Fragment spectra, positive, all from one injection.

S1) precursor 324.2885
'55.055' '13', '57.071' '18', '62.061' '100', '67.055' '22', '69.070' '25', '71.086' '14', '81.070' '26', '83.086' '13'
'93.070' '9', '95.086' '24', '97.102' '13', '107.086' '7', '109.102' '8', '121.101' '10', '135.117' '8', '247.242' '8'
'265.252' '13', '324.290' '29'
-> A weak lead: NAE 18:2, C20H37NO2, [M+H]+. Confidence 0.68. Eluted at 3.1 min.
Fragment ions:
  324.290 precursor
  265.252 C18H33O+ (C2H5NO lost)
  247.242 C18H31+ (C2H7NO2 lost)
  135.117 C10H15+ (C10H23NO2 lost)
  121.101 C9H13+
  109.102 C8H13+
  107.086 C8H11+
  97.102 C7H13+
  95.086 C7H11+
  93.070 C7H9+
  83.086 C6H11+
  81.070 C6H9+
  71.086 C5H11+
  69.070 C5H9+
  67.055 C5H7+
  62.061 C2H8NO+
  57.071 C4H9+
  55.055 C4H7+

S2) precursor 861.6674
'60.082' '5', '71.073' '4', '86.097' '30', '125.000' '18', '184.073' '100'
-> Small ions: 86.097 C5H12N+, 60.082 C3H10N+. Eluted at 3.4 min.

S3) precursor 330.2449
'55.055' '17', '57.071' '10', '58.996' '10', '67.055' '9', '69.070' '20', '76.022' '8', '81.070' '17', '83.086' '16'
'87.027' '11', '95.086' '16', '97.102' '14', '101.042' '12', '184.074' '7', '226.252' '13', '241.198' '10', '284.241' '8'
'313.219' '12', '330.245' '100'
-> Formula candidates: C18H36NO2S+ (score 0.59, explains 91%). The first would be C18H35NO2S as [M+H]+. Assuming C18H36NO2S+: peaks explained: 313.219 C18H33O2S+, 284.241 C17H34NS+, 241.198 C15H29S+, 101.042 C5H9S+, 97.102 C7H13+, 95.086 C7H11+, 87.027 C4H7S+, 83.086 C6H11+, 81.070 C6H9+, 76.022 C2H6NS+, 69.070 C5H9+, 67.055 C5H7+, 58.996 C2H3S+, 57.071 C4H9+, 55.055 C4H7+. Losses from the precursor: NH3 to 313.219, CH2O2 to 284.241. Eluted at 3.6 min.

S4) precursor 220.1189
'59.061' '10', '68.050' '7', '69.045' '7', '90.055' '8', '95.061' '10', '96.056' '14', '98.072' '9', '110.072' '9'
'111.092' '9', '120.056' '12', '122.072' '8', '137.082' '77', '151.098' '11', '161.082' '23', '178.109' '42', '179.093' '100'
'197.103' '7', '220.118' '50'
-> Formula candidates: C10H14N5O+ (score 0.88, explains 86%). Assuming C10H14N5O+: main product ions: 179.093 C8H11N4O+, 178.109 C8H12N5+, 161.082 C8H9N4+, 151.098 C7H11N4+, 137.082 C6H9N4+, 122.072 C6H8N3+, 120.056 C6H6N3+, 111.092 C6H11N2+, 110.072 C5H8N3+, 98.072 C4H8N3+, 96.056 C4H6N3+, 95.061 C5H7N2+, 69.045 C3H5N2+, 68.050 C4H6N+, 59.061 C2H7N2+. Losses from the precursor: C2H2O to 178.109. Eluted at 5.1 min.

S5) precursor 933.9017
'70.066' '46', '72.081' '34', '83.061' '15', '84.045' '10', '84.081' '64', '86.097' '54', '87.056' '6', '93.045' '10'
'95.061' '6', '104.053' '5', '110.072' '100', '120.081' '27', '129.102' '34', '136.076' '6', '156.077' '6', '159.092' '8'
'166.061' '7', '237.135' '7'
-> Small ions: 159.092 C10H11N2+, 156.077 C6H10N3O2+, 120.081 C8H10N+, 110.072 C5H8N3+, 95.061 C5H7N2+, 93.045 C5H5N2+, 87.056 C3H7N2O+, 86.097 C5H12N+, 84.081 C5H10N+, 84.045 C4H6NO+, 83.061 C4H7N2+, 72.081 C4H10N+, 70.066 C4H8N+. Eluted at 5.7 min.

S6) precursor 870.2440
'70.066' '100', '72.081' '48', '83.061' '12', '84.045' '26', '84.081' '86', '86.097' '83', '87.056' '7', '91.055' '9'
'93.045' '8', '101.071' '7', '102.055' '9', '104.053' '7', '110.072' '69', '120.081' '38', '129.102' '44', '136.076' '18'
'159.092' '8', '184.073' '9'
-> Small ions: 159.092 C10H11N2+, 120.081 C8H10N+, 110.072 C5H8N3+, 102.055 C4H8NO2+, 101.071 C4H9N2O+, 93.045 C5H5N2+, 91.055 C7H7+, 87.056 C3H7N2O+, 86.097 C5H12N+, 84.081 C5H10N+, 84.045 C4H6NO+, 83.061 C4H7N2+, 72.081 C4H10N+, 70.066 C4H8N+. Eluted at 5.7 min.

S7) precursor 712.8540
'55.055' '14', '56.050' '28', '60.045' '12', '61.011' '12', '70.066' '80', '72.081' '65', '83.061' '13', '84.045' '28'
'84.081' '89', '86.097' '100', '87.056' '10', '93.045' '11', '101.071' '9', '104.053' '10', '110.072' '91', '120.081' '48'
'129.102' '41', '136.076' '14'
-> Small ions: 120.081 C8H10N+, 110.072 C5H8N3+, 101.071 C4H9N2O+, 93.045 C5H5N2+, 87.056 C3H7N2O+, 86.097 C5H12N+, 84.081 C5H10N+, 84.045 C4H6NO+, 83.061 C4H7N2+, 72.081 C4H10N+, 70.066 C4H8N+, 60.045 C2H6NO+, 56.050 C3H6N+, 55.055 C4H7+. Eluted at 5.8 min.

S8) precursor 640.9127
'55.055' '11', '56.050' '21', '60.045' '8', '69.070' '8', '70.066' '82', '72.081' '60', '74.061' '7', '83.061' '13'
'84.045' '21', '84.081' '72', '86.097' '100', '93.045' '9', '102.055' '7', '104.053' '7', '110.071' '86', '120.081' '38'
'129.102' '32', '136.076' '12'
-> Small ions: 136.076 C8H10NO+, 120.081 C8H10N+, 110.071 C5H8N3+, 102.055 C4H8NO2+, 93.045 C5H5N2+, 86.097 C5H12N+, 84.081 C5H10N+, 84.045 C4H6NO+, 83.061 C4H7N2+, 74.061 C3H8NO+, 72.081 C4H10N+, 70.066 C4H8N+, 69.070 C5H9+, 60.045 C2H6NO+, 56.050 C3H6N+, 55.055 C4H7+. Eluted at 5.8 min.

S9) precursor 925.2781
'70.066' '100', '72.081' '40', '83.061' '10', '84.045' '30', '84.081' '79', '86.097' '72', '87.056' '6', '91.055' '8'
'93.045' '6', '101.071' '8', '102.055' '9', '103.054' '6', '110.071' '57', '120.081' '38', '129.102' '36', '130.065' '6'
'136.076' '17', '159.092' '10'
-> Small ions: 159.092 C10H11N2+, 130.065 C9H8N+, 120.081 C8H10N+, 110.071 C5H8N3+, 103.054 C8H7+, 102.055 C4H8NO2+, 101.071 C4H9N2O+, 93.045 C5H5N2+, 91.055 C7H7+, 87.056 C3H7N2O+, 86.097 C5H12N+, 84.081 C5H10N+, 84.045 C4H6NO+, 83.061 C4H7N2+, 72.081 C4H10N+, 70.066 C4H8N+. Eluted at 5.8 min.

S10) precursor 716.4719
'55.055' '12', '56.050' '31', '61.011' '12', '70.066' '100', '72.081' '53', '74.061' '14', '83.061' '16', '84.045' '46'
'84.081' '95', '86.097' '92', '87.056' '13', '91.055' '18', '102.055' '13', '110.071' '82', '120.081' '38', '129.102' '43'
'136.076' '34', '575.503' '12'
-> Small ions: 120.081 C8H10N+, 110.071 C5H8N3+, 102.055 C4H8NO2+, 91.055 C7H7+, 87.056 C3H7N2O+, 86.097 C5H12N+, 84.081 C5H10N+, 84.045 C4H6NO+, 83.061 C4H7N2+, 74.061 C3H8NO+, 72.081 C4H10N+, 70.066 C4H8N+, 56.050 C3H6N+, 55.055 C4H7+. Eluted at 5.8 min.

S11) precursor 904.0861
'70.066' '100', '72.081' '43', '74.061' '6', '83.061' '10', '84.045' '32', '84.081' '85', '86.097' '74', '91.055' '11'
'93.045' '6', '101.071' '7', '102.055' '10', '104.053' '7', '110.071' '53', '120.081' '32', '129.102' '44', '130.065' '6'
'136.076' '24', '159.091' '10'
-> Small ions: 159.091 C10H11N2+, 130.065 C9H8N+, 120.081 C8H10N+, 110.071 C5H8N3+, 102.055 C4H8NO2+, 101.071 C4H9N2O+, 93.045 C5H5N2+, 91.055 C7H7+, 86.097 C5H12N+, 84.081 C5H10N+, 84.045 C4H6NO+, 83.061 C4H7N2+, 74.061 C3H8NO+, 72.081 C4H10N+, 70.066 C4H8N+. Eluted at 5.8 min.

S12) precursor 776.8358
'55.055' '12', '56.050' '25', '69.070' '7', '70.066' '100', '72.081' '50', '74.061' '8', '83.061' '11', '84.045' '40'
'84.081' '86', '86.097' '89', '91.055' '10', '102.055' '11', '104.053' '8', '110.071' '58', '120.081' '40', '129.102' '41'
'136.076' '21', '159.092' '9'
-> Small ions: 159.092 C10H11N2+, 120.081 C8H10N+, 110.071 C5H8N3+, 102.055 C4H8NO2+, 91.055 C7H7+, 86.097 C5H12N+, 84.081 C5H10N+, 84.045 C4H6NO+, 83.061 C4H7N2+, 74.061 C3H8NO+, 72.081 C4H10N+, 70.066 C4H8N+, 69.070 C5H9+, 56.050 C3H6N+, 55.055 C4H7+. Eluted at 5.9 min.

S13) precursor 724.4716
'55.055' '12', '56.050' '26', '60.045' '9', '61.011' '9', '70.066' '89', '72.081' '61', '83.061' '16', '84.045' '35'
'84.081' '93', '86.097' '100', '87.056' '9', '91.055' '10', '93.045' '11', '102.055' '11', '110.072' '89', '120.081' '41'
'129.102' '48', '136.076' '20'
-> Small ions: 120.081 C8H10N+, 110.072 C5H8N3+, 102.055 C4H8NO2+, 93.045 C5H5N2+, 91.055 C7H7+, 87.056 C3H7N2O+, 86.097 C5H12N+, 84.081 C5H10N+, 84.045 C4H6NO+, 83.061 C4H7N2+, 72.081 C4H10N+, 70.066 C4H8N+, 60.045 C2H6NO+, 56.050 C3H6N+, 55.055 C4H7+. Eluted at 5.9 min.

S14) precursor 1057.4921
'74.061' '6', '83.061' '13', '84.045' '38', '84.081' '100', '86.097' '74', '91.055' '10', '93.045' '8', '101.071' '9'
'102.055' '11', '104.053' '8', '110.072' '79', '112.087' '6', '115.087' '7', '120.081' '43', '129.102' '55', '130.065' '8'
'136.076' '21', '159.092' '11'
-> Small ions: 159.092 C10H11N2+, 136.076 C8H10NO+, 130.065 C9H8N+, 120.081 C8H10N+, 115.087 C5H11N2O+, 112.087 C5H10N3+, 110.072 C5H8N3+, 102.055 C4H8NO2+, 101.071 C4H9N2O+, 93.045 C5H5N2+, 91.055 C7H7+, 86.097 C5H12N+, 84.081 C5H10N+, 84.045 C4H6NO+, 83.061 C4H7N2+, 74.061 C3H8NO+. Eluted at 5.9 min.

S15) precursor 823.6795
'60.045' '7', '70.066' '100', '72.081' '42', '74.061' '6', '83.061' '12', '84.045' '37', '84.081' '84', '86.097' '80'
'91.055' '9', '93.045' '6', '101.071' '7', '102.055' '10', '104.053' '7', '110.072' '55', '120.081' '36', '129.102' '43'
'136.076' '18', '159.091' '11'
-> Small ions: 159.091 C10H11N2+, 120.081 C8H10N+, 110.072 C5H8N3+, 102.055 C4H8NO2+, 101.071 C4H9N2O+, 93.045 C5H5N2+, 91.055 C7H7+, 86.097 C5H12N+, 84.081 C5H10N+, 84.045 C4H6NO+, 83.061 C4H7N2+, 74.061 C3H8NO+, 72.081 C4H10N+, 70.066 C4H8N+, 60.045 C2H6NO+. Eluted at 5.9 min.

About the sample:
Sample origin: Golden Syrian hamster
MS platform: Q Exactive Plus
Preparation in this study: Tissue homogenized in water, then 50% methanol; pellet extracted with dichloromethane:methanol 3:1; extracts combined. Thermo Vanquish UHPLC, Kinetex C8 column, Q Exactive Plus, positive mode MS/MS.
Treatment: no antibiotics
Material: gut
Method: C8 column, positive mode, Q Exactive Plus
Health: uninfected
Study: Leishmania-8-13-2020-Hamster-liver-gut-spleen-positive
